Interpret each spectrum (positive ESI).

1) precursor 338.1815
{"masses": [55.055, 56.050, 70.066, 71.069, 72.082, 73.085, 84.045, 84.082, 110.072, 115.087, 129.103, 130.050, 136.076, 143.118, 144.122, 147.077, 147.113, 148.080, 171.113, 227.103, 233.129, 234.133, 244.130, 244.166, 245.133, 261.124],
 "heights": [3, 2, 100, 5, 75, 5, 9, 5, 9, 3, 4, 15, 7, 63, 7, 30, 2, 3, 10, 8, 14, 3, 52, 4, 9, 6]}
Low-mass fragments fit 171.113 C8H15N2O2+, 147.077 C5H11N2O3+, 143.118 C7H15N2O+, 136.076 C8H10NO+, 130.050 C5H8NO3+, 110.072 C5H8N3+, 84.082 C5H10N+, 84.045 C4H6NO+. Eluted at 363 s.

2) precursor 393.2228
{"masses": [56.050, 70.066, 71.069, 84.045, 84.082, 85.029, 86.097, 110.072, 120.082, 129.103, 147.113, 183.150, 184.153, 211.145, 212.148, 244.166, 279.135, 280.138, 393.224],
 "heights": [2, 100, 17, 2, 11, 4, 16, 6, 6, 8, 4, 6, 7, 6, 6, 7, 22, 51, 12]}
Tentatively Ile-Pro-Tyr, CCC(C)C(N)C(=O)N1CCCC1C(=O)NC(Cc1ccc(O)cc1)C(=O)O or a related isomer (C20H29N3O5, [M+H]+). What was isolated is the M+1 isotope of that ion. Eluted at 364 s.

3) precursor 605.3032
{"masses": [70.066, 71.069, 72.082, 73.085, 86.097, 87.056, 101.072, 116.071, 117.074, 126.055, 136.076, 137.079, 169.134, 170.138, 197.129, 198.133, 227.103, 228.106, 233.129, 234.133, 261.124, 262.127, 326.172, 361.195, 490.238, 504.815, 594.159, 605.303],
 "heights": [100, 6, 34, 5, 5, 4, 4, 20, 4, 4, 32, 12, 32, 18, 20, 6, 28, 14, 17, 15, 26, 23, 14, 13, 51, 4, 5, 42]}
Tentatively beta-casochemotide-1, CC(C)C(NC(=O)C1CCCN1C(=O)C(N)Cc1ccc(O)cc1)C(=O)NC(CCC(=O)O)C(=O)N1CCCC1C(=O)O or a related isomer (C29H41N5O9, [M+H]+). Likely class: Polypeptides. What was isolated is the M+1 isotope of that ion. Eluted at 368 s.

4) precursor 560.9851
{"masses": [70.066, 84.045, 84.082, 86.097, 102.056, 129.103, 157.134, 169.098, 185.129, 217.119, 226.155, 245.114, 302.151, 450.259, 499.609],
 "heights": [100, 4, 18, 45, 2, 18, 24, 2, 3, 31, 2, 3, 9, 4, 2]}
Low-mass fragments fit 157.134 C8H17N2O+, 129.103 C6H13N2O+, 86.097 C5H12N+, 84.082 C5H10N+. Possible markers: 86.097 (leucine or isoleucine immonium), 84.082 (lysine or pipecolate immonium). Eluted at 369 s.

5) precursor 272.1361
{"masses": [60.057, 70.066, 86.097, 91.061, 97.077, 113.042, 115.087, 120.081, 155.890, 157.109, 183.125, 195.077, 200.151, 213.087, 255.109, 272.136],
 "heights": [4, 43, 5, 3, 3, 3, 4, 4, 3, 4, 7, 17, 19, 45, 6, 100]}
Best ion formula, uncertain: C10H18N5O4+. Likely class: Carboxylic acids and derivatives. Eluted at 370 s.
Peak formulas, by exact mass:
70.066 C4H8N+
86.097 C5H12N+
97.077 C5H9N2+
115.087 C5H11N2O+
120.081 C8H10N+
157.109 C6H13N4O+
183.125 C8H15N4O+
195.077 C9H11N2O3+
200.151 C8H18N5O+
213.087 C9H13N2O4+
255.109 C10H15N4O4+
272.136 C10H18N5O4+ (precursor)

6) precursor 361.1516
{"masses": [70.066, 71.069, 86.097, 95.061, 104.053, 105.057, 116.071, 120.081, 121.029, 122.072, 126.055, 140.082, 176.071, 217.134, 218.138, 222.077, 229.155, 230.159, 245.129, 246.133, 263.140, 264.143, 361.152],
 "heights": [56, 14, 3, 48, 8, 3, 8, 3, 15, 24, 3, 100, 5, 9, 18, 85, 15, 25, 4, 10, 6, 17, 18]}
Low-mass fragments fit 140.082 C6H10N3O+, 122.072 C6H8N3+, 116.071 C5H10NO2+, 95.061 C5H7N2+. Eluted at 373 s.

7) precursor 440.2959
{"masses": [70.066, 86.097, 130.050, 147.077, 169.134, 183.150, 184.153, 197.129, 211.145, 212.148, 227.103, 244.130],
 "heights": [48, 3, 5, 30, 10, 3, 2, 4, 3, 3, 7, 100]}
Likely formula C22H38N4O5 ([M+H]+, ion C22H39N4O5+). What was isolated is the M+1 isotope of that ion. Eluted at 379 s.

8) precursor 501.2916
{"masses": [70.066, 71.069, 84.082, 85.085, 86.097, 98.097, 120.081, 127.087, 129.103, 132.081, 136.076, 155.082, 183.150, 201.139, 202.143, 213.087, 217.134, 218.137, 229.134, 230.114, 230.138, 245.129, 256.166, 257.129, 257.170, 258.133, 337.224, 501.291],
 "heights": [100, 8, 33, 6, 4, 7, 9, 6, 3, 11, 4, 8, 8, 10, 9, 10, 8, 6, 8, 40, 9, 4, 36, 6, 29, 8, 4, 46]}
Low-mass fragments fit 155.082 C7H11N2O2+, 132.081 C9H10N+, 127.087 C6H11N2O+, 120.081 C8H10N+, 98.097 C6H12N+, 84.082 C5H10N+. Possible markers: 84.082 (lysine or pipecolate immonium). Eluted at 380 s.

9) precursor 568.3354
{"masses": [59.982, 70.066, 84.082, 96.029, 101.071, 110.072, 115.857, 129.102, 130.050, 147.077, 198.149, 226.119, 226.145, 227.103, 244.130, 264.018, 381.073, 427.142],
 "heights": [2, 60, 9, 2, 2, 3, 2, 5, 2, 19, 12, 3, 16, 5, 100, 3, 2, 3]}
Low-mass fragments fit 147.077 C5H11N2O3+, 84.082 C5H10N+. Eluted at 381 s.

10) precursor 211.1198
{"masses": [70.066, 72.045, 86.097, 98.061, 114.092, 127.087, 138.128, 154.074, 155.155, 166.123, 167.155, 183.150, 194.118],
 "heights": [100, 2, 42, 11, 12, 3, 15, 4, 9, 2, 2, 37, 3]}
Low-mass fragments fit 138.128 C9H16N+, 114.092 C6H12NO+, 98.061 C5H8NO+, 86.097 C5H12N+. Possible markers: 86.097 (leucine or isoleucine immonium). Eluted at 388 s.

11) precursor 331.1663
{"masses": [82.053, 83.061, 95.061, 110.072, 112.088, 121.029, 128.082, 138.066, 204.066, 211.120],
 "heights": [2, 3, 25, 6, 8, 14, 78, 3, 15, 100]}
Low-mass fragments fit 128.082 C5H10N3O+, 112.088 C5H10N3+, 110.072 C5H8N3+, 95.061 C5H7N2+. Eluted at 389 s.

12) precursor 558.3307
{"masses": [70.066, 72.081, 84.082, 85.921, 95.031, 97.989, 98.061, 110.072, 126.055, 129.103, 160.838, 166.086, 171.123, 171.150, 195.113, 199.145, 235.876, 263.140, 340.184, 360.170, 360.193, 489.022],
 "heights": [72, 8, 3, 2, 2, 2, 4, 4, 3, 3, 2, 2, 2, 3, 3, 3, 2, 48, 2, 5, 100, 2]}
Tentatively CC(C)C(N)C(=O)NC(C(=O)N1CCCC1C(=O)N1CCCC1C(=O)NC(Cc1ccccc1)C(=O)O)C(C)C or a related isomer (C29H43N5O6, [M+H]+). Likely class: Polypeptides. Eluted at 392 s.
Ranked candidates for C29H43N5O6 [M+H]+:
CC(C)C(N)C(=O)NC(C(=O)N1CCCC1C(=O)N1CCCC1C(=O)NC(Cc1ccccc1)C(=O)O)C(C)C 0.65
other 0.35
Peak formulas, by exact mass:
70.066 C4H8N+
72.081 C4H10N+
263.140 C14H19N2O3+
360.193 C19H26N3O4+

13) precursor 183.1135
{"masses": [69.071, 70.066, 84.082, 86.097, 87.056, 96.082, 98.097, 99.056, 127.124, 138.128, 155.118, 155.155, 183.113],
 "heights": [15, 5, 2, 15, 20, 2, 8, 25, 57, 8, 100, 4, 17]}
Best ion formula, uncertain: C9H15N2O2+. Eluted at 395 s.
Ranked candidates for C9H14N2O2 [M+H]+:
Cyclo-(dehydroAla-Ile), C=C1NC(=O)C(C(C)CC)NC1=O 0.08
Cyclo(dehydroala-Leu), C=C1NC(=O)C(CC(C)C)NC1=O 0.05
other 0.87
Peak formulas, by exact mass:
69.071 C5H9+
70.066 C4H8N+
86.097 C5H12N+
87.056 C3H7N2O+
98.097 C6H12N+
99.056 C4H7N2O+
127.124 C7H15N2+
155.118 C8H15N2O+
183.113 C9H15N2O2+ (precursor)

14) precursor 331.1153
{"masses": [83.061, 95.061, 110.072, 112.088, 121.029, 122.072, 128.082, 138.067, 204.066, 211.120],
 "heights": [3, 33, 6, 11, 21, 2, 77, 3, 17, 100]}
Low-mass fragments fit 128.082 C5H10N3O+, 112.088 C5H10N3+, 110.072 C5H8N3+, 95.061 C5H7N2+. Eluted at 396 s.

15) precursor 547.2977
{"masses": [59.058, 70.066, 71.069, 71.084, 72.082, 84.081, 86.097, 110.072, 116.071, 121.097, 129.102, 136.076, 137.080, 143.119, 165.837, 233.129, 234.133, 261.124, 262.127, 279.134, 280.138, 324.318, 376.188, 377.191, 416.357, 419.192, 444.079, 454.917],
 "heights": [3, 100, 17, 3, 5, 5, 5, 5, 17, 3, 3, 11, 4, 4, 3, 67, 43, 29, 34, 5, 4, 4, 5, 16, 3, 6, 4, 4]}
Low-mass fragments fit 136.076 C8H10NO+, 116.071 C5H10NO2+, 72.082 C4H10N+. Eluted at 397 s.

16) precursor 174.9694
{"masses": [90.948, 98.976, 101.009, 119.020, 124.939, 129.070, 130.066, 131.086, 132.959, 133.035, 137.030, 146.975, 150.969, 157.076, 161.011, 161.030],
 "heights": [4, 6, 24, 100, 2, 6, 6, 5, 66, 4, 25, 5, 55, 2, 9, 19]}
Likely iron adduct ion: FeC4H7O4+. Eluted at 399 s.

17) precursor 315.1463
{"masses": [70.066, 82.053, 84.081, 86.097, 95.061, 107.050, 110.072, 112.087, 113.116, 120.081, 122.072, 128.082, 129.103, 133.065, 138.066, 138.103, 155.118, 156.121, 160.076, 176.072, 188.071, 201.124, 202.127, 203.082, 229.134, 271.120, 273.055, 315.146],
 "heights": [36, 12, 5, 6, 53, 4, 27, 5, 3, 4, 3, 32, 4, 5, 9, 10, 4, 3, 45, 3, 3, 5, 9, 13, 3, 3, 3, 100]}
Low-mass fragments fit 155.118 C8H15N2O+, 138.103 C7H12N3+, 138.066 C6H8N3O+, 129.103 C6H13N2O+, 128.082 C5H10N3O+, 122.072 C6H8N3+, 120.081 C8H10N+, 112.087 C5H10N3+, 110.072 C5H8N3+, 107.050 C7H7O+, 95.061 C5H7N2+, 86.097 C5H12N+, 84.081 C5H10N+. Possible markers: 110.072 (histidine immonium). Eluted at 400 s.

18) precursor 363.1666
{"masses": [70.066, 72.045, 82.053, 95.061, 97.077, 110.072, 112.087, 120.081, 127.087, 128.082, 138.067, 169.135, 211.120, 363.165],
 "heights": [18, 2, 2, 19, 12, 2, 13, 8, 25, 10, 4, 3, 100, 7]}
Tentative formulas, best first: C17H23N4O5+ (87% of fragment height). Low-mass fragments fit 128.082 C5H10N3O+, 127.087 C6H11N2O+, 120.081 C8H10N+, 112.087 C5H10N3+, 97.077 C5H9N2+, 95.061 C5H7N2+. Eluted at 400 s.

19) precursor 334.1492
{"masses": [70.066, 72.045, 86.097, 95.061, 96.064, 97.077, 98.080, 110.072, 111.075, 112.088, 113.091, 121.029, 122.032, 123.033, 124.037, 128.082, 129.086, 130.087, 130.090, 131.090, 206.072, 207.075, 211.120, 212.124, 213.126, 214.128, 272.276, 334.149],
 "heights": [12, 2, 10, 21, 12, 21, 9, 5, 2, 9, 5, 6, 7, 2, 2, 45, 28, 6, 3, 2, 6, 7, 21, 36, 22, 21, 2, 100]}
Low-mass fragments fit 128.082 C5H10N3O+, 112.088 C5H10N3+, 110.072 C5H8N3+, 97.077 C5H9N2+, 95.061 C5H7N2+, 86.097 C5H12N+. Possible markers: 86.097 (leucine or isoleucine immonium). Eluted at 401 s.

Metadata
Sample origin: Pseudomonas fluorescens
Mass spectrometer: Q Exactive
Study design: Soil bacterial isolates from a citizen-science antibiotic discovery project were grown and extracted for LC-MS/MS. The dataset was used to mine non-ribosomal peptides by matching spectra to genomes. Runs are one per strain plus blanks or controls, with no treatment groups.
Preparation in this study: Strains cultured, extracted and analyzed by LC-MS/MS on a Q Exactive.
Strain: FW300-N2E3
Study: Tiny Earth JGI strains Batch 1
Repository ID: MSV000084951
